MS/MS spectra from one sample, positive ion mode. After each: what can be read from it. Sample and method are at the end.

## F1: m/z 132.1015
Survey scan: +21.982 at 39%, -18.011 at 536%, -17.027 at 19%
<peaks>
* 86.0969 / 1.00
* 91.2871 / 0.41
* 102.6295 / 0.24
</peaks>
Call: Likely formula C6H13NO2 ([M+H]+, ion C6H14NO2+). Likely class: Carboxylic acids and derivatives. A better scan would help confirm this. tR 66 s. Energy setting: 35.
Chance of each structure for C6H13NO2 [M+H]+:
- Isoleucine, CCC(C)C(N)C(=O)O 0.25
- Leucine, CC(C)CC(N)C(=O)O 0.05
- none of these 0.70
Assigned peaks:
- m/z 86.0969 C5H12N+ (CH2O2 lost)

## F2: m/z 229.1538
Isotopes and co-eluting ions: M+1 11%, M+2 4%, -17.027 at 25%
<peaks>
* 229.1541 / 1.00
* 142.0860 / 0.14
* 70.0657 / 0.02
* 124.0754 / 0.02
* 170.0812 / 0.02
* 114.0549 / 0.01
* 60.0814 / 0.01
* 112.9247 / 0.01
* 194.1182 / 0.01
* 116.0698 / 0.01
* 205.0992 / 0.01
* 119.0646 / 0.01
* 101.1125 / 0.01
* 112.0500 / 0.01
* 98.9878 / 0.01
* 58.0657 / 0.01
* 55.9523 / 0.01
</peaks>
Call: Tentatively Tmap, CC(C(=O)N1CCCC1C(=O)[O-])[N+](C)(C)C (C11H21N2O3, [M]+). Likely class: Carboxylic acids and derivatives. tR 240 s. Energy setting: 35.
Chance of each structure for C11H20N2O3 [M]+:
- Tmap, CC(C(=O)N1CCCC1C(=O)[O-])[N+](C)(C)C 0.69
- none of these 0.31
Assigned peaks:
- m/z 229.1541 precursor
- m/z 194.1182 C11H16NO2+ (H2O + NH3 lost)
- m/z 170.0812 C8H12NO3+ (C3H9N lost)
- m/z 142.0860 C7H12NO2+ (C4H9NO lost)
- m/z 124.0754 C7H10NO+
- m/z 116.0698 C5H10NO2+
- m/z 114.0549 C5H8NO2+
- m/z 70.0657 C4H8N+
- m/z 60.0814 C3H10N+
- m/z 58.0657 C3H8N+

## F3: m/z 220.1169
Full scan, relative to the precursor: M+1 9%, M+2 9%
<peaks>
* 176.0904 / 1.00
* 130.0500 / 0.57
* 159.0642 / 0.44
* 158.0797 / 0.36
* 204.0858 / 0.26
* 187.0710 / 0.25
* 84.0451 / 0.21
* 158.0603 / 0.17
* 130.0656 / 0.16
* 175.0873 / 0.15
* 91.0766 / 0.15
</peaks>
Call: The ion is C9H18NO5+. A better scan would help confirm this. tR 262 s. Energy setting: 35.

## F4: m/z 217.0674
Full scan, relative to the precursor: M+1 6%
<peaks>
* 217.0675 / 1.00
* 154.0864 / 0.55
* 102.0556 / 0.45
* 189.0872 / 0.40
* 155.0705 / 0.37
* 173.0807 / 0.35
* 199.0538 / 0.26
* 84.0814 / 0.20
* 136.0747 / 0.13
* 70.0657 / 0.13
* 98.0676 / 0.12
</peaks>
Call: No confident match or formula. tR 281 s. Energy setting: 35.

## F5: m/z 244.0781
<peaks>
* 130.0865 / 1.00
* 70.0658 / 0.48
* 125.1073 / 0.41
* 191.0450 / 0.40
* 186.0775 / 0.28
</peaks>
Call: Ion formula probably C8H15NNaO6+. The spectrum may be mixed. tR 362 s. Energy setting: 35.
Assigned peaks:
- m/z 130.0865 C6H12NO2+
- m/z 70.0658 C4H8N+

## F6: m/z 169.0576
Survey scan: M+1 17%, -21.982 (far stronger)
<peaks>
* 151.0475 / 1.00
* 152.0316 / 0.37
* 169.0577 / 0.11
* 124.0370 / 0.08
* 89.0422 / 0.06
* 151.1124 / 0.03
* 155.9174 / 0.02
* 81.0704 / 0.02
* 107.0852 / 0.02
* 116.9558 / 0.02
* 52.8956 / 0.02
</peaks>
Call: Precursor loses NH3 to 152.0316, H2O to 151.0475. tR 449 s. Energy setting: 35.

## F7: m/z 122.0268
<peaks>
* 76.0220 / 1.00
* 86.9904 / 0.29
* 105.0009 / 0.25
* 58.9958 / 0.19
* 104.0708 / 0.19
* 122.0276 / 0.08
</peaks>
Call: Tentatively Cysteine, NC(CS)C(=O)O (C3H7NO2S, [M+H]+). Likely class: Carboxylic acids and derivatives. tR 485 s. Energy setting: 35.
Chance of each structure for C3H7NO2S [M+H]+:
- Cysteine, NC(CS)C(=O)O 0.57
- none of these 0.43
Assigned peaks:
- m/z 122.0276 precursor
- m/z 105.0009 C3H5O2S+ (NH3 lost)
- m/z 86.9904 C3H3OS+ (H2O + NH3 lost)
- m/z 76.0220 C2H6NS+ (CH2O2 lost)
- m/z 58.9958 C2H3S+ (CH5NO2 lost)

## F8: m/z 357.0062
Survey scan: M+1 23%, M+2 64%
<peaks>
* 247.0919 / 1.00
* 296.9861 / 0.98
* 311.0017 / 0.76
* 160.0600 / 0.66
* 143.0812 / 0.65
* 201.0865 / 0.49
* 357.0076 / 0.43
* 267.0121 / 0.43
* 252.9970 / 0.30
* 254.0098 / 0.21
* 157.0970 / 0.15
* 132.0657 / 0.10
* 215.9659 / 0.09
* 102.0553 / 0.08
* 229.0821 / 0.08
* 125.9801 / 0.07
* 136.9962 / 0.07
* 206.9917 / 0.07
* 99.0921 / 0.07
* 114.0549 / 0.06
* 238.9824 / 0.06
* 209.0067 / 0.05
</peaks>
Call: Precursor loses CH2O2 to 311.0017, C2H4O2 to 296.9861. Low-mass fragments fit 143.0812 C6H11N2O2+, 132.0657 C5H10NO3+, 114.0549 C5H8NO2+, 102.0553 C4H8NO2+, 99.0921 C5H11N2+. tR 504 s. Energy setting: 35.

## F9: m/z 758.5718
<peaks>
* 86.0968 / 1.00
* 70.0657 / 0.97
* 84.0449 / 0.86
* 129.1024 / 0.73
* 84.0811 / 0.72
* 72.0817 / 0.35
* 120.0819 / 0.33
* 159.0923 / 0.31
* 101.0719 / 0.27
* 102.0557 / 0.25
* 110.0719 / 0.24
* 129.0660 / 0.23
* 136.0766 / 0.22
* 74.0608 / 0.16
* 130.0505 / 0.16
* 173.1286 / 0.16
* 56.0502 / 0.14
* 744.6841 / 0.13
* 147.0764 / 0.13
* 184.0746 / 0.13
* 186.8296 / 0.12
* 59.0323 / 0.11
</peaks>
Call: Low-mass fragments fit 147.0764 C5H11N2O3+, 130.0505 C5H8NO3+, 129.1024 C6H13N2O+, 129.0660 C5H9N2O2+, 102.0557 C4H8NO2+, 86.0968 C5H12N+, 84.0811 C5H10N+, 84.0449 C4H6NO+, 74.0608 C3H8NO+, 70.0657 C4H8N+, 56.0502 C3H6N+. Often a marker: 84.0811 (lysine or pipecolate immonium), 84.0449 (glutamate or glutamine fragment), 70.0657 (proline immonium); isomers are possible. tR 542 s. Energy setting: 35.

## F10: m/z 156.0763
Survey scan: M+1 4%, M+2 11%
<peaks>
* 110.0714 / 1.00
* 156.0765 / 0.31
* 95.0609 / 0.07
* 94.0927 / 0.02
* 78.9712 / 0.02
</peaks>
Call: Likely formula C6H9N3O2 ([M+H]+, ion C6H10N3O2+). tR 552 s. Energy setting: 35.
Chance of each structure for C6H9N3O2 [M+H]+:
- histidine, NC(Cc1c[nH]cn1)C(=O)O 0.38
- 3-(1-Pyrazolyl)-alanine, NC(Cn1cccn1)C(=O)O 0.04
- Cc1ncc(N)n1CC(=O)O (in silico) 0.04
- none of these 0.54
Assigned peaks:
- m/z 156.0765 precursor
- m/z 110.0714 C5H8N3+ (CH2O2 lost)
- m/z 95.0609 C5H7N2+ (CH3NO2 lost)

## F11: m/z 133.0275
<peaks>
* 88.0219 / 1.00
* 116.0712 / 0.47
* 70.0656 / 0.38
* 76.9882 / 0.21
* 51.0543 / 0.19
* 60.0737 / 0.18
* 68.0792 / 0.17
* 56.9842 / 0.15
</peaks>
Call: Low-mass fragments fit 70.0656 C4H8N+. Often a marker: 70.0656 (proline immonium); isomers are possible. tR 632 s. Energy setting: 35.

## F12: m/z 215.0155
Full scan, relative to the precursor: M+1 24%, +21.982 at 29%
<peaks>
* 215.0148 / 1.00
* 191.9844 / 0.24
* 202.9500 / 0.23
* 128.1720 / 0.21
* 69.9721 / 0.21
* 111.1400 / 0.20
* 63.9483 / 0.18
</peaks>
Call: Reads as inorganic or metal-containing ion. tR 686 s. Energy setting: 35.

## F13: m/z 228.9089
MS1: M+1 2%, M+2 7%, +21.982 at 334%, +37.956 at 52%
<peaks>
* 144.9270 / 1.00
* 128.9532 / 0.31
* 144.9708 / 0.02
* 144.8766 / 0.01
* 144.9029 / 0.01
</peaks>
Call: Reads as inorganic or metal-containing ion. tR 1000 s. Energy setting: 35.

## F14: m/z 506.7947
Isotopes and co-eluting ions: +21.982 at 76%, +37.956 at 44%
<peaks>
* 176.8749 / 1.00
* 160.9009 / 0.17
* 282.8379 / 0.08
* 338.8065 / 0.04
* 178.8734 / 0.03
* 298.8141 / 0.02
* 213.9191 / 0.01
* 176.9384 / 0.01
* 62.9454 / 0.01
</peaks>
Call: Reads as inorganic or metal-containing ion. tR 1027 s. Energy setting: 35.

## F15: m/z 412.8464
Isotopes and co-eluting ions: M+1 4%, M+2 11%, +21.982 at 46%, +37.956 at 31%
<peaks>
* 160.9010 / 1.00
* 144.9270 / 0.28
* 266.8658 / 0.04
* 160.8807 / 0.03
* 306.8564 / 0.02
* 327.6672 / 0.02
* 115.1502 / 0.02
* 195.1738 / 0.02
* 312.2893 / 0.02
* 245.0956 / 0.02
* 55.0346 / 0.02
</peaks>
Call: Reads as inorganic or metal-containing ion. tR 1060 s. Energy setting: 35.

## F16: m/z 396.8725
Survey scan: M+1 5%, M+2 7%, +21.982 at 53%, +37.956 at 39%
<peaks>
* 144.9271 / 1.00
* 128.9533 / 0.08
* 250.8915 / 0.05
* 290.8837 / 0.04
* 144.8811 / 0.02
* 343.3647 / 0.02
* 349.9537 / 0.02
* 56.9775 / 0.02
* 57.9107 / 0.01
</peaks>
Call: Reads as inorganic or metal-containing ion. tR 1071 s. Energy setting: 35.

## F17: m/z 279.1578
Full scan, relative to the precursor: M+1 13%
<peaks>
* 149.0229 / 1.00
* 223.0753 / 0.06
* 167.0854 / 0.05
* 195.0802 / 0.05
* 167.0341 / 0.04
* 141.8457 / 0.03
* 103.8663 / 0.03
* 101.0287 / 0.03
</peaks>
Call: Likely formula C16H22O4 ([M+H]+, ion C16H23O4+). Likely class: Benzene and substituted derivatives. tR 1085 s. Energy setting: 35.
Chance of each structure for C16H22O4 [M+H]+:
- Diisobutyl phthalate, CC(C)COC(=O)c1ccccc1C(=O)OCC(C)C 0.29
- Dibutyl phthalate, CCCCOC(=O)c1ccccc1C(=O)OCCCC 0.06
- Octyl hydrogen phthalate, CCCCCCCCOC(=O)c1ccccc1C(=O)O 0.03
- none of these 0.62
Assigned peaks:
- m/z 195.0802 C14H11O+ (C2H12O3 lost)
- m/z 167.0854 C13H11+
- m/z 149.0229 C8H5O3+

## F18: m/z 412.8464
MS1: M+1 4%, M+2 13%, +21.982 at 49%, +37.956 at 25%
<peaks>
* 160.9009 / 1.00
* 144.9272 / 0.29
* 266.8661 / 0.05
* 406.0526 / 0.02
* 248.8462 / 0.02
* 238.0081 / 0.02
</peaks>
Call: Reads as inorganic or metal-containing ion. tR 1093 s. Energy setting: 35.

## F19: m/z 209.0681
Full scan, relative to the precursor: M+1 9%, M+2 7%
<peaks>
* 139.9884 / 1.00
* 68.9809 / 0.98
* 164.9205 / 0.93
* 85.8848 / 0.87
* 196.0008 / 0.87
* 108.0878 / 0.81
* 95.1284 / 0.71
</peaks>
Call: Ion formula probably C8H14KN2O2+. This ion alone may not settle the call. Some main peaks are unassigned, so the spectrum may be mixed. tR 1140 s. Energy setting: 35.

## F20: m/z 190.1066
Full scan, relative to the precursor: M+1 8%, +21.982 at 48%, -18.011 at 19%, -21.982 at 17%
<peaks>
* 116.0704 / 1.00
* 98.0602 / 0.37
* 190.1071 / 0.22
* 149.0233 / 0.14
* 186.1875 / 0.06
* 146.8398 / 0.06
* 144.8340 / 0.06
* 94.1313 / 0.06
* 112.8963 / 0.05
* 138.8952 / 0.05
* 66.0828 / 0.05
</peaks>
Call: The ion is C8H16NO4+. Likely class: Carboxylic acids and derivatives. A better scan would help confirm this. tR 1211 s. Energy setting: 35.
Assigned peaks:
- m/z 190.1071 precursor
- m/z 116.0704 C5H10NO2+ (C3H6O2 lost)
- m/z 98.0602 C5H8NO+ (C3H8O3 lost)

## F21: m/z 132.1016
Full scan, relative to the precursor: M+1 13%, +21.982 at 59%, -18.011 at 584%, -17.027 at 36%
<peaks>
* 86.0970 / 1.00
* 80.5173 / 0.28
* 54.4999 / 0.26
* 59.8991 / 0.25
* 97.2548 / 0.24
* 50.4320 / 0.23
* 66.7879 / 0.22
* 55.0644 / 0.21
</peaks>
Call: Likely formula C6H13NO2 ([M+H]+, ion C6H14NO2+). Some main peaks are unassigned, so the spectrum may be mixed. tR 1516 s. Energy setting: 35.

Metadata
Species: Mus musculus
Mass spectrometer: Thermo Q Exactive Orbitrap
Preparation in this study: Tissue homogenized in 80% methanol by bead mill, serum extracted with methanol, dried and reconstituted in 50% acetonitrile; ZIC-pHILIC UHPLC on Q Exactive Orbitrap, polarity switching.
Genotype: wild type dam
Time: embryonic day 15
Material: maternal serum
Health: normal pregnancy (euglycemic)
Treatment: 13C-glucose infusion of dam for 3 hours
Data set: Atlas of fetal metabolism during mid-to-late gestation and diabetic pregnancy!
